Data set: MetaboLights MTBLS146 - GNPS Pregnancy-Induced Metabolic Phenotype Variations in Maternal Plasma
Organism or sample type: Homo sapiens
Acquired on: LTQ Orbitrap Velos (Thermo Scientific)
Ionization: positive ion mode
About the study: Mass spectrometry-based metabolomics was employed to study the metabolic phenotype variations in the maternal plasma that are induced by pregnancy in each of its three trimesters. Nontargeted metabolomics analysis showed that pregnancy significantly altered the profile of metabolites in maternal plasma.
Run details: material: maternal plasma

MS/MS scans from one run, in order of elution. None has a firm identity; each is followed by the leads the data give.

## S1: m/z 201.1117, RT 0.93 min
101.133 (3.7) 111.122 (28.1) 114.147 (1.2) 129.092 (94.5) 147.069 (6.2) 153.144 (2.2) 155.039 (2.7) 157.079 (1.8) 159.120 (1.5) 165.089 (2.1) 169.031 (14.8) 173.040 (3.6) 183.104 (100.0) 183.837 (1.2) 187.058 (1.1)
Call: Ion formula probably C10H17O4+. A better scan would help confirm this.

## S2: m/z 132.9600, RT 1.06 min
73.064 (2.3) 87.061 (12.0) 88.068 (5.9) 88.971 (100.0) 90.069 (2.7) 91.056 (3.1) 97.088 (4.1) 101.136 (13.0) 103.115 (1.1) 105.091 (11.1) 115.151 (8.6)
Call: Reads as inorganic or metal-containing ion. A better scan would help confirm this.

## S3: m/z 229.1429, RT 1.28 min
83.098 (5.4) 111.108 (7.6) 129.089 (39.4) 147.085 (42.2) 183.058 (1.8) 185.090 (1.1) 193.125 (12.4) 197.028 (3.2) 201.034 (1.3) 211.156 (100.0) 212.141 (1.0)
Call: Ion formula probably C12H21O4+. A better scan would help confirm this. Much of the strong signal is not assigned to this ion.

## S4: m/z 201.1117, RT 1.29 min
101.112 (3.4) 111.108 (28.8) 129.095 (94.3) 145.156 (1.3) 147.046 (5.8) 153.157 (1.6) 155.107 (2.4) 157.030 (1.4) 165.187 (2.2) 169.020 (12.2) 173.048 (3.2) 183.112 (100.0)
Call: Ion formula probably C10H17O4+. A better scan would help confirm this. Much of the strong signal is not assigned to this ion.

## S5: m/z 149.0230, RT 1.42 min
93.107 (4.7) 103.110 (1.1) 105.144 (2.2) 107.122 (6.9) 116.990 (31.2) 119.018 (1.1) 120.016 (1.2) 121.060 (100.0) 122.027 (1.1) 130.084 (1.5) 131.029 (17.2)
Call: Ion formula probably C8H5O3+. A better scan would help confirm this. Much of the strong signal is not assigned to this ion.

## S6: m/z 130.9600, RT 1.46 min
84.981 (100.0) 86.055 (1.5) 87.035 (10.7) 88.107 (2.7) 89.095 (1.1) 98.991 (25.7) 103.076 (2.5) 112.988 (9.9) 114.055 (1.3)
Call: Reads as inorganic or metal-containing ion. A better scan would help confirm this.

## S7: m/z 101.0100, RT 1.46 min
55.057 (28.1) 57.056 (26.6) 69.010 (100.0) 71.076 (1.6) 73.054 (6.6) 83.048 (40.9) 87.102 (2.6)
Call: Reads as inorganic or metal-containing ion. A better scan would help confirm this.

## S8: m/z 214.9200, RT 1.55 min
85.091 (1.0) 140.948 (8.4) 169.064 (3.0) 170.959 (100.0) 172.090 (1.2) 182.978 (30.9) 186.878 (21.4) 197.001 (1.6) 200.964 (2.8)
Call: Reads as inorganic or metal-containing ion. A better scan would help confirm this.

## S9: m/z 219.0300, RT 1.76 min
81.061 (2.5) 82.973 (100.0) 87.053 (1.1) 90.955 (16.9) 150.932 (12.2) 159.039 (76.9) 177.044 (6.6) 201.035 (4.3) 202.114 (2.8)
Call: Reads as inorganic or metal-containing ion. A better scan would help confirm this.

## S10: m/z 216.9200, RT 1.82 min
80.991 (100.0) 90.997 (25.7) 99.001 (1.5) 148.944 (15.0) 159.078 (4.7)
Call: Reads as inorganic or metal-containing ion. A better scan would help confirm this.

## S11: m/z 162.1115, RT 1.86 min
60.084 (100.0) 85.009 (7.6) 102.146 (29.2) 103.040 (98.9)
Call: Ion formula probably C7H16NO3+. A better scan would help confirm this. Much of the strong signal is not assigned to this ion.

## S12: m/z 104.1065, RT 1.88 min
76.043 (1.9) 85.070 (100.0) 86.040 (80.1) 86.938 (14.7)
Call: Ion formula probably C5H14NO+. A better scan would help confirm this. Much of the strong signal is not assigned to this ion.

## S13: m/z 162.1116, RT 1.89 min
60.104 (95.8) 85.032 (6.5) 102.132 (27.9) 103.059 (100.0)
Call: Ion formula probably C7H16NO3+. A better scan would help confirm this. Much of the strong signal is not assigned to this ion.

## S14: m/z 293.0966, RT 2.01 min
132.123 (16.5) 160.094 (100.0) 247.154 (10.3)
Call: Ion formula C10H17N2O8+; adduct and structure open. A better scan would help confirm this. Much of the strong signal is not assigned to this ion.

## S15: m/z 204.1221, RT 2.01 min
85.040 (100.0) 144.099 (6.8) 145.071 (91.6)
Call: Ion formula C9H18NO4+; adduct and structure open. A better scan would help confirm this. Much of the strong signal is not assigned to this ion.

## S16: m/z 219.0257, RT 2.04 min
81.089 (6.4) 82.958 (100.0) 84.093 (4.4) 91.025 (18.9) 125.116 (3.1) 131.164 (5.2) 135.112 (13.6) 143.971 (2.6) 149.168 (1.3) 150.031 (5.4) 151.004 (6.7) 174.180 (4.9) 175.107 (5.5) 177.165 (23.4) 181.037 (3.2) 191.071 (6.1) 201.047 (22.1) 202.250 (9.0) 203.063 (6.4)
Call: Reads as inorganic or metal-containing ion. A better scan would help confirm this.

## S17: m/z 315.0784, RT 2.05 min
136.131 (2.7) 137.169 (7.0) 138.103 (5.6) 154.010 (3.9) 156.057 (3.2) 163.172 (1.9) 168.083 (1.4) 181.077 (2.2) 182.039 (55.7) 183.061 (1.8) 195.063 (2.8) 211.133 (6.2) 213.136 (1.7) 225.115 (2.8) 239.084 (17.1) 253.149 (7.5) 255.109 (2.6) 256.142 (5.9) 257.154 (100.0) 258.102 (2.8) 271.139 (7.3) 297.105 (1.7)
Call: Ion formula probably C10H16N2NaO8+. A better scan would help confirm this. Much of the strong signal is not assigned to this ion.

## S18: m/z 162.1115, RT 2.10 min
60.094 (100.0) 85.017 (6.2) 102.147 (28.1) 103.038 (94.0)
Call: Ion formula probably C7H16NO3+. Much of the strong signal is not assigned to this ion.

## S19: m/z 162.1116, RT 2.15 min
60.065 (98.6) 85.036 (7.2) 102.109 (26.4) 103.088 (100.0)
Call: Ion formula probably C7H16NO3+. A better scan would help confirm this. Much of the strong signal is not assigned to this ion.

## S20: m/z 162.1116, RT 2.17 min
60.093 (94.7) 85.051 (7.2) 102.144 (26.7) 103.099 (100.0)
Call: Ion formula probably C7H16NO3+. A better scan would help confirm this. Much of the strong signal is not assigned to this ion.

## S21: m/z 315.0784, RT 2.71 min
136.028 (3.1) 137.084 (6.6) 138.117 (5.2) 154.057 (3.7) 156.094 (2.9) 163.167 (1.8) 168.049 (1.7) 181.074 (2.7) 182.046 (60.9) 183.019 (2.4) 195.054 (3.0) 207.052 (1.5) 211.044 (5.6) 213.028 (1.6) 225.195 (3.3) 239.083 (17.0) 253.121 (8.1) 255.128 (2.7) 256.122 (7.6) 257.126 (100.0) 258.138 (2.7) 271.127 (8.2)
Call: Ion formula probably C10H16N2NaO8+. A better scan would help confirm this. Much of the strong signal is not assigned to this ion.

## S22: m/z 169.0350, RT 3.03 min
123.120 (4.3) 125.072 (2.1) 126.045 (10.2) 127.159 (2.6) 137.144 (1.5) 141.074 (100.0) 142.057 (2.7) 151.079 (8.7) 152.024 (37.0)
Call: Ion formula probably C5H5N4O3+. A better scan would help confirm this. Much of the strong signal is not assigned to this ion.
